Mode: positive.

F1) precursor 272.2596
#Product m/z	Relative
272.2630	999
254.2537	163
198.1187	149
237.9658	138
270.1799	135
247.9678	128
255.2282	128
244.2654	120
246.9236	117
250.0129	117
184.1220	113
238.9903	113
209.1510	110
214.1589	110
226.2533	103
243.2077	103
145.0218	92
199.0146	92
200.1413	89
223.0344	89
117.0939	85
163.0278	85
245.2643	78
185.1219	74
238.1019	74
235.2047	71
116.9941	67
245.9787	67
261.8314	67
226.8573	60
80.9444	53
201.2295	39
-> Precursor loses CO to 244.2654, CH2O2 to 226.2533. tR 4.7 min.

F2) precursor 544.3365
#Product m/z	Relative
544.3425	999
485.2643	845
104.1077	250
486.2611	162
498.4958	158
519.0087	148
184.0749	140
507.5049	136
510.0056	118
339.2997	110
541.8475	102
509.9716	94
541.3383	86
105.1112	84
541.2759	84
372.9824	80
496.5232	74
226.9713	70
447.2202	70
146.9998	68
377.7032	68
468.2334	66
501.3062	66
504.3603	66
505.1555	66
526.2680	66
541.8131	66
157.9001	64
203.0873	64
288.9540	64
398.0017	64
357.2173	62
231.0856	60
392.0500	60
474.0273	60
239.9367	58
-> Precursor loses C3H9N to 485.2643. Low-mass fragments fit 104.1077 C5H14NO+. tR 4.4 min.

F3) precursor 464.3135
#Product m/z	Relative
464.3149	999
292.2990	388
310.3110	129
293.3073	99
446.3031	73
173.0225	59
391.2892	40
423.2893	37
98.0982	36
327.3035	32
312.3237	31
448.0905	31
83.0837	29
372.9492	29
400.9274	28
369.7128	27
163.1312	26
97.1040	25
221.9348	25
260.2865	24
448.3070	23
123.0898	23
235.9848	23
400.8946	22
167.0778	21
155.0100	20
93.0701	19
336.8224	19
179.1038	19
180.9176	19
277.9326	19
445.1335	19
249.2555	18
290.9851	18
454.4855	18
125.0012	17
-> Tentatively the lipid LPE O-18:2 (C23H46NO6P, [M+H]+). (p = 0.58). tR 4.5 min.
Assigned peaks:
  93.0701: C7H9+
  155.0100: C3H8O5P+
  292.2990: C20H38N+ (loss of C3H9O6P)
  310.3110: C20H40NO+ (loss of C3H7O5P)
  423.2893: C21H44O6P+ (loss of C2H3N)
  446.3031: C23H45NO5P+ (loss of H2O)
  464.3149: precursor

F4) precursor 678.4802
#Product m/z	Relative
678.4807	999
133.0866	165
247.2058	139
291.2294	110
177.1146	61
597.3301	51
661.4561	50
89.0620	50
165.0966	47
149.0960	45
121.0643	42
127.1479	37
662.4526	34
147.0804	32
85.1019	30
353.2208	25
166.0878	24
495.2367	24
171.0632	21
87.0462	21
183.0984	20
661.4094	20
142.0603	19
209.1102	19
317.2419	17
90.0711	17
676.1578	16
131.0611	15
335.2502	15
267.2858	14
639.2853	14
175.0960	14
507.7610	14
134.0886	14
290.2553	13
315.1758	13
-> Ion formula probably C35H68NO11+. (p = 0.89). tR 5.0 min.
Assigned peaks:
  85.1019: C6H13+
  121.0643: C8H9O+
  127.1479: C9H19+
  133.0866: C6H13O3+
  147.0804: C10H11O+
  149.0960: C10H13O+
  175.0960: C8H15O4+
  177.1146: C11H15NO+•
  247.2058: C17H27O+
  315.1758: C23H23O+
  353.2208: C19H31NO5+•
  661.4561: C35H65O11+ (loss of NH3)
  678.4807: precursor

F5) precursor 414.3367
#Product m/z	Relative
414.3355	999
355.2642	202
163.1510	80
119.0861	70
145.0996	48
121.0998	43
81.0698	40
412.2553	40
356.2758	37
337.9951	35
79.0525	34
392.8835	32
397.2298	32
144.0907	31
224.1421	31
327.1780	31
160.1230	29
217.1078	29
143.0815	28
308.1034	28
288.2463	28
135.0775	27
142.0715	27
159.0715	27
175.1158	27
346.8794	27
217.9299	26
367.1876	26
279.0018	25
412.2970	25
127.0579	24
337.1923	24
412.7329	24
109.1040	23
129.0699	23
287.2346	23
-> Ion formula C27H44NO2+; adduct and structure open. tR 4.5 min.

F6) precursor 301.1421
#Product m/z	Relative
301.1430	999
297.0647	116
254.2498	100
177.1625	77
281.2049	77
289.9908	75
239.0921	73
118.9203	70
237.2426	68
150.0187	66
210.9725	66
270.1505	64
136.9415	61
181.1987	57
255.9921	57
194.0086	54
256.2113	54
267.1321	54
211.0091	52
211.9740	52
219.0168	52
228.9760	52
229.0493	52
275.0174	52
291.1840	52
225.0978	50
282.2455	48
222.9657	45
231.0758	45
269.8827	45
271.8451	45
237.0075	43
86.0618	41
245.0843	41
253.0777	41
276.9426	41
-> Ion formula probably C16H22NaO4+. This scan alone may not settle the call. tR 4.7 min.

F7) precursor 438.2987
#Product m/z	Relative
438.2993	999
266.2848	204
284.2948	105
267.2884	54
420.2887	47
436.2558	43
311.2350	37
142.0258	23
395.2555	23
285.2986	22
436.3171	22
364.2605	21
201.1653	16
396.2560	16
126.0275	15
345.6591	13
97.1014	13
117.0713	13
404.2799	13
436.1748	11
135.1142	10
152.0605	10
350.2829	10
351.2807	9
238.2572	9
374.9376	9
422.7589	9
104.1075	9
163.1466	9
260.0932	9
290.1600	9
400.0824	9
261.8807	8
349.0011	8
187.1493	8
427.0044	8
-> Tentatively the lipid LPE O-16:1 (C21H44NO6P, [M+H]+). (p = 0.58). tR 4.3 min.
Assigned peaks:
  97.1014: C7H13+
  104.1075: C5H14NO+
  142.0258: C2H9NO4P+
  266.2848: C18H36N+ (loss of C3H9O6P)
  284.2948: C18H38NO+ (loss of C3H7O5P)
  311.2350: C15H36O4P+ (loss of C6H9NO2)
  350.2829: C18H41NO3P+ (loss of C3H4O3)
  364.2605: C18H39NO4P+ (loss of C3H6O2)
  395.2555: C19H40O6P+ (loss of C2H5N)
  420.2887: C21H43NO5P+ (loss of H2O)
  438.2993: precursor

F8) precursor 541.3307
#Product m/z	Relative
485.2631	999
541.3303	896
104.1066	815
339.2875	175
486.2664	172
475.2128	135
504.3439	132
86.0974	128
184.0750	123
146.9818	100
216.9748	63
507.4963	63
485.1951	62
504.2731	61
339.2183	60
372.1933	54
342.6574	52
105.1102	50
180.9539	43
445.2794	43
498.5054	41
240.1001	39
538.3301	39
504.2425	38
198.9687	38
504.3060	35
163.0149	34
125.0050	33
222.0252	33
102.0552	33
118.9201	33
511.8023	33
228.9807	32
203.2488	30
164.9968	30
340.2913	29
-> Low-mass fragments fit 104.1066 C5H14NO+, 86.0974 C5H12N+. tR 4.4 min.

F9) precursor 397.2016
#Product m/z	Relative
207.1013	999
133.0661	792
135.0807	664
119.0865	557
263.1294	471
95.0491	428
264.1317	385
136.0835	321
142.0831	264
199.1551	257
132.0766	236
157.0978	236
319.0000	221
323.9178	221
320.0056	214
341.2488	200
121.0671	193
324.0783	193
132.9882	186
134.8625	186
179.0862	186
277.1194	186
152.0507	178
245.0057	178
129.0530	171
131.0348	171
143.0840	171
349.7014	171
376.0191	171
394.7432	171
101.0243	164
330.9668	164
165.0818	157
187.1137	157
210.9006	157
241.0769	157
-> Low-mass fragments fit 157.0978 C7H13N2O2+, 135.0807 C9H11O+. tR 4.9 min.

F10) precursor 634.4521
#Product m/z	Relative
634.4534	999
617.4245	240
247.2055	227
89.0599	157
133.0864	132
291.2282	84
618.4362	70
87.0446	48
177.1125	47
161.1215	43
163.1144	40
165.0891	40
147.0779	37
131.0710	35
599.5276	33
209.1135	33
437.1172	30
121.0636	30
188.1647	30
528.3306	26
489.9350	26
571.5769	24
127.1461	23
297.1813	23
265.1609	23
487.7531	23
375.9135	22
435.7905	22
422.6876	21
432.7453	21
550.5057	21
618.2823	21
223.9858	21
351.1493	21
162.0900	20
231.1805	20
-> [M+NH4]+ of C33H60O10; best candidate, uncertain: Nonoxynol-9, CCCCCCCCCc1ccc(OCCOCCOCCOCCOCCOCCOCCOCCOCCO)cc1. (p = 0.56). tR 5.0 min.
Assigned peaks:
  87.0446: C4H7O2+
  89.0599: C4H9O2+
  131.0710: C6H11O3+
  133.0864: C6H13O3+
  177.1125: C8H17O4+
  188.1647: C10H22NO2+
  247.2055: C17H27O+
  617.4245: C33H61O10+ (loss of NH3)
  634.4534: precursor
Possible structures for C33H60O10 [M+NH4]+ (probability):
  Nonoxynol-9, CCCCCCCCCc1ccc(OCCOCCOCCOCCOCCOCCOCCOCCOCCO)cc1: 0.56
  other: 0.44

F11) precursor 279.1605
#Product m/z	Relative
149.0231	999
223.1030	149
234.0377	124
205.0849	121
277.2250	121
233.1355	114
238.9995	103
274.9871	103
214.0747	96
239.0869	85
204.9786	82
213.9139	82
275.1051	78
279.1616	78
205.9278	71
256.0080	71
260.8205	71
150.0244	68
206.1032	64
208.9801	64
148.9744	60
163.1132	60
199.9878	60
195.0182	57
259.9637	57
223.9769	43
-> C16H23O4+; most likely C16H22O4 as [M+H]+. No structure assigned. (p = 0.71). tR 4.7 min.
Assigned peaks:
  149.0231: C8H5O3+ (loss of C8H18O)
  279.1616: precursor
Possible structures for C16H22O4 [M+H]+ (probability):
  Dibutyl phthalate, CCCCOC(=O)c1ccccc1C(=O)OCCCC: 0.26
  Dibutyl terephthalate, CCCCOC(=O)c1ccc(C(=O)OCCCC)cc1: 0.03
  other: 0.71

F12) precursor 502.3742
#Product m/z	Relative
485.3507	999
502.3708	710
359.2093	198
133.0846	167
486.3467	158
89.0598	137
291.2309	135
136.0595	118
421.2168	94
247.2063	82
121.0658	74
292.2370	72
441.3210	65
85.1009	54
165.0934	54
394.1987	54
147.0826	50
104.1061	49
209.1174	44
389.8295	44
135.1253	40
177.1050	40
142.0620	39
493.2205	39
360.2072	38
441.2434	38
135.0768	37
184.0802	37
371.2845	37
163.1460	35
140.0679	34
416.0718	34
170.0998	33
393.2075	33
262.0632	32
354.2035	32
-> Low-mass fragments fit 121.0658 C8H9O+, 89.0598 C4H9O2+, 85.1009 C6H13+. tR 5.1 min.

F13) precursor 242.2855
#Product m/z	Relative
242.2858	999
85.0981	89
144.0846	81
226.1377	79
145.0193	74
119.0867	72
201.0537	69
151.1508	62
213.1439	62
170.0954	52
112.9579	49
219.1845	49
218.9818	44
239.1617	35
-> Ion formula probably C16H36N+. This scan alone may not settle the call. tR 4.8 min.

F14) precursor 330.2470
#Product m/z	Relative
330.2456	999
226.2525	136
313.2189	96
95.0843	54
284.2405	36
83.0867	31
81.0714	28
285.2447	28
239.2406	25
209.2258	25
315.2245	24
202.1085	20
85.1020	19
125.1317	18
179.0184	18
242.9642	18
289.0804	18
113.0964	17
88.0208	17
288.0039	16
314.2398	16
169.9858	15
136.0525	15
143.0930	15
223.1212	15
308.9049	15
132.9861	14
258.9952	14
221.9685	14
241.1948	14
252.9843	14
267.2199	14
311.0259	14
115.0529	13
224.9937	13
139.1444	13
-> Ion formula probably C18H36NO2S+. tR 4.7 min.

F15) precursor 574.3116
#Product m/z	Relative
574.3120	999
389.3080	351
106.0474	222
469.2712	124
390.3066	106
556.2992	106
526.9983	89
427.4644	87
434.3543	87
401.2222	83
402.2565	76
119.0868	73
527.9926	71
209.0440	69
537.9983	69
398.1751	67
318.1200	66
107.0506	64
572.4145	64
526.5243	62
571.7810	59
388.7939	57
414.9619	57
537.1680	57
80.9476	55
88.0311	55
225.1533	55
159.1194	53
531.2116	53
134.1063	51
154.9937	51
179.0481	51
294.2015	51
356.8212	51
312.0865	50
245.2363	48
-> Ion formula probably C28H49NO9P+. This scan alone may not settle the call. tR 4.4 min.

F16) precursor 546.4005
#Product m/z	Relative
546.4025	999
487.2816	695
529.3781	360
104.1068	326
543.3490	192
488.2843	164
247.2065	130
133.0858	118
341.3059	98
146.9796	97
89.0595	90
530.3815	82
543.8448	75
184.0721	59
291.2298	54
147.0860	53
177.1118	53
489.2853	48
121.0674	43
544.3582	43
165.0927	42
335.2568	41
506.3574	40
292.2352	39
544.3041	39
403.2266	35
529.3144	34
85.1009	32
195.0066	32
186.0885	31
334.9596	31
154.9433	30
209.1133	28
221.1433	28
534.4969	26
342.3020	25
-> Ion formula C29H56NO8+; adduct and structure open. This scan alone may not settle the call. tR 5.1 min.

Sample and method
Source: Mus musculus
MS platform: maXis
Study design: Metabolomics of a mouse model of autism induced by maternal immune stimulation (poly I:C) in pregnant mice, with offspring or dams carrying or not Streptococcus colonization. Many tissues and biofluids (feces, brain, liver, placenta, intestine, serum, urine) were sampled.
Run details: treatment: saline, no Streptococcus; material: brain
Data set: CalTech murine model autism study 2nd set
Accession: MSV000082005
